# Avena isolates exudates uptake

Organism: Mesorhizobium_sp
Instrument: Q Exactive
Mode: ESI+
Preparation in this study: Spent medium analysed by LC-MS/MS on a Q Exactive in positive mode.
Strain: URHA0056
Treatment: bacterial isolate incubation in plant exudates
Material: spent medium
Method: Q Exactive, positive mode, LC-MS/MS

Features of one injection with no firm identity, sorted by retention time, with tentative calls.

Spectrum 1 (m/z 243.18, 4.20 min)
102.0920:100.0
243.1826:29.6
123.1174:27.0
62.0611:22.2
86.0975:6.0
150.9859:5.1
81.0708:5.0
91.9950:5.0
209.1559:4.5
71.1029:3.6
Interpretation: Fragments with one fitting formula: 123.1174 C9H15+, 102.0920 C5H12NO+, 86.0975 C5H12N+, 81.0708 C6H9+, 62.0611 C2H8NO+. No formula scored well. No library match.

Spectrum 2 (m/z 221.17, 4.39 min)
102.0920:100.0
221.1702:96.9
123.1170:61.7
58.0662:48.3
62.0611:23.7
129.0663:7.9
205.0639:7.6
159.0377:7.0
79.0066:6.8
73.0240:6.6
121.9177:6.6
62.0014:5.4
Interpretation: Fragments with one fitting formula: 62.0611 C2H8NO+, 58.0662 C3H8N+. No formula scored well. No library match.

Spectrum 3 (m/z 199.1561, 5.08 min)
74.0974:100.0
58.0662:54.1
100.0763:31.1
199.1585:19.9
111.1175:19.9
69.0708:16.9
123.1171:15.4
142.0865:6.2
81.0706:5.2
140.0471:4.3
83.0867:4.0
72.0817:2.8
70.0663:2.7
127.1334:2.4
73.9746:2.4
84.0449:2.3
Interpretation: Fragments with one fitting formula: 123.1171 C9H15+, 74.0974 C4H12N+, 58.0662 C3H8N+. No formula scored well. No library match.

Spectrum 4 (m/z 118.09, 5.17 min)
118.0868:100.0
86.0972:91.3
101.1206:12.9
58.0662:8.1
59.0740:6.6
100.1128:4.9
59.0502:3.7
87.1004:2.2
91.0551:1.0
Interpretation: No formula scored well. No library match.

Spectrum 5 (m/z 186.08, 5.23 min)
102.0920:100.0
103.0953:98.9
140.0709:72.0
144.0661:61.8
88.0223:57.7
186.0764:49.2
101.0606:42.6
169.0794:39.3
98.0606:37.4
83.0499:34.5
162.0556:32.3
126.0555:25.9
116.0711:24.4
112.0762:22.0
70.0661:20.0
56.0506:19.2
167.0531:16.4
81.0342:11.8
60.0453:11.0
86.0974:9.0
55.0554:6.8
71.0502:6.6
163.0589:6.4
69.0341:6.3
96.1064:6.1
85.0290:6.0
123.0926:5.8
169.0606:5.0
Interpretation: Fragments with one fitting formula: 123.0926 C7H11N2+, 70.0661 C4H8N+, 56.0506 C3H6N+, 55.0554 C4H7+. Often a marker: 70.0661 (proline immonium); isomers are possible. No formula scored well. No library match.

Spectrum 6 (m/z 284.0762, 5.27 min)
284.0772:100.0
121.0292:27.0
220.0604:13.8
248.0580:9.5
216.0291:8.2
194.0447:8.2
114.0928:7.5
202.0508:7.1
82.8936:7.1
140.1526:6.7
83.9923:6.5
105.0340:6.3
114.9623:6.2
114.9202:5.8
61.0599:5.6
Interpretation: Fragments with one fitting formula: 114.0928 C6H12NO+. No formula scored well. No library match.

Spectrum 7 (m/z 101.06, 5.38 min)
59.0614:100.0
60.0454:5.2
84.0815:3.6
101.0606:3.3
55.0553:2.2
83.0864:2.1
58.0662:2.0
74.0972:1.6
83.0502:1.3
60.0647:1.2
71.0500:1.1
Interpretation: Fragments with one fitting formula: 60.0454 C2H6NO+, 59.0614 C2H7N2+. No formula scored well. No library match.

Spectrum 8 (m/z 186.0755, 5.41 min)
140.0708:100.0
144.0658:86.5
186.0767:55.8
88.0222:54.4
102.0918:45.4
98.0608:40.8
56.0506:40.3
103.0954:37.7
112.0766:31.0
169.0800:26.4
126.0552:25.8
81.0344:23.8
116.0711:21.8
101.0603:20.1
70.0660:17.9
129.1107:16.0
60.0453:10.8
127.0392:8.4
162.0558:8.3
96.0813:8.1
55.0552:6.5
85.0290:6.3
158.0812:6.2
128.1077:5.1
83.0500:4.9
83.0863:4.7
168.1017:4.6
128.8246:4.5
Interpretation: Fragments with one fitting formula: 144.0658 C6H10NO3+, 116.0711 C5H10NO2+, 112.0766 C6H10NO+, 98.0608 C5H8NO+, 96.0813 C6H10N+, 85.0290 C4H5O2+, 81.0344 C5H5O+, 70.0660 C4H8N+, 60.0453 C2H6NO+, 56.0506 C3H6N+, 55.0552 C4H7+. Often a marker: 70.0660 (proline immonium); isomers are possible. No formula scored well. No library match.

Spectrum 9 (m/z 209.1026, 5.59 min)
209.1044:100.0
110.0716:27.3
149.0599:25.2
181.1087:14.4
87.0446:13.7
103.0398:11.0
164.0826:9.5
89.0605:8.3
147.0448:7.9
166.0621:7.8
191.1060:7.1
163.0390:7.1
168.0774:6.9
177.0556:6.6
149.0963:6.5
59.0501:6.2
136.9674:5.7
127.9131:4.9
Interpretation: Fragments with one fitting formula: 103.0398 C4H7O3+, 89.0605 C4H9O2+, 87.0446 C4H7O2+, 59.0501 C3H7O+. Often a marker: 89.0605 (polyethylene glycol unit); isomers are possible. No formula scored well. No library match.

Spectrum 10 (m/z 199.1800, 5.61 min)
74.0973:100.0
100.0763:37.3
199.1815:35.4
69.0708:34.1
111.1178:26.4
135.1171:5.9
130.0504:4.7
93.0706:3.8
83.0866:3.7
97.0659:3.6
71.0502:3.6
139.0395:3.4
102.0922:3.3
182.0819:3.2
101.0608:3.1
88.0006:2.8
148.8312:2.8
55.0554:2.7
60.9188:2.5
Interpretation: Fragments with one fitting formula: 111.1178 C8H15+, 74.0973 C4H12N+, 69.0708 C5H9+. No formula scored well. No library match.

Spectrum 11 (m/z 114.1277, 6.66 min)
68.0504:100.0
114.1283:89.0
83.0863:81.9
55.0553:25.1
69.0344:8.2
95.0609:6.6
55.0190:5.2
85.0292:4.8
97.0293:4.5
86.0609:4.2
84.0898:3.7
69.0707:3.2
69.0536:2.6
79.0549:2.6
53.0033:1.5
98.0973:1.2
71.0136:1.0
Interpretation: Fragments with one fitting formula: 83.0863 C6H11+, 55.0553 C4H7+. No formula scored well. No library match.

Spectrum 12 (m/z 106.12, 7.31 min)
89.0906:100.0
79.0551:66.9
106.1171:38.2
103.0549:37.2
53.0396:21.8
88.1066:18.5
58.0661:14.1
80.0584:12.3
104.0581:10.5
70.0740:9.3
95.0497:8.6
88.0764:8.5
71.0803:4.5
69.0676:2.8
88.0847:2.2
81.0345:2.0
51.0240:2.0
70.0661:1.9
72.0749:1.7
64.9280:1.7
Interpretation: No formula scored well. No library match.

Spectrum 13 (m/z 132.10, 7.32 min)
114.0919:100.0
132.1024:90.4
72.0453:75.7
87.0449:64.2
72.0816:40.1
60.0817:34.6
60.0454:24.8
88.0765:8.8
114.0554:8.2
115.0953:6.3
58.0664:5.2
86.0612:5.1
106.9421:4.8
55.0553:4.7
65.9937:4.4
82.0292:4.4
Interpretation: Fragments with one fitting formula: 88.0765 C4H10NO+, 86.0612 C4H8NO+, 72.0453 C3H6NO+, 60.0817 C3H10N+, 60.0454 C2H6NO+, 58.0664 C3H8N+. No formula scored well. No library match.

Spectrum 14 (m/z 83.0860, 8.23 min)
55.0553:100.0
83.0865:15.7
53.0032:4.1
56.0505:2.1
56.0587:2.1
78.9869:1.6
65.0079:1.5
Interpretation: Fragments with one fitting formula: 55.0553 C4H7+. No formula scored well. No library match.

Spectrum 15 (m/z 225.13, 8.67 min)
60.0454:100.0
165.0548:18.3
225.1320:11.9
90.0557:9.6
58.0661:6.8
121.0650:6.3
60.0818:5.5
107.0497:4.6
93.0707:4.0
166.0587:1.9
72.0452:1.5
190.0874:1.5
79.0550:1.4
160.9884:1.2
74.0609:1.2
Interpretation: No formula scored well. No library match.

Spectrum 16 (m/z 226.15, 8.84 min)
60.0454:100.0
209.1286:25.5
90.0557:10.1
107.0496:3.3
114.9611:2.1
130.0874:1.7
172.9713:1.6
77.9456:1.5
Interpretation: No formula scored well. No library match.

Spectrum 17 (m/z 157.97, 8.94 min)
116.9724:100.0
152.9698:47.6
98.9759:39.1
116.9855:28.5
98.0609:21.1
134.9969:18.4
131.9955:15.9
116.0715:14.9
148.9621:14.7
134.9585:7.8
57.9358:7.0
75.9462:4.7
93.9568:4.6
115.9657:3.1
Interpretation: Likely inorganic or metal-containing ion.

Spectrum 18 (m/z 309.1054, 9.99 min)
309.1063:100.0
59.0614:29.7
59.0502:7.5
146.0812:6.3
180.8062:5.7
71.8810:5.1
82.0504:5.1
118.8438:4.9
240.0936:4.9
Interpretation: Fragments with one fitting formula: 146.0812 C6H12NO3+, 59.0614 C2H7N2+, 59.0502 C3H7O+. No formula scored well. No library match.

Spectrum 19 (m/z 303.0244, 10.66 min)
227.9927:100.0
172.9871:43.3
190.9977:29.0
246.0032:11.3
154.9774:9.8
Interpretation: No formula scored well. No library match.
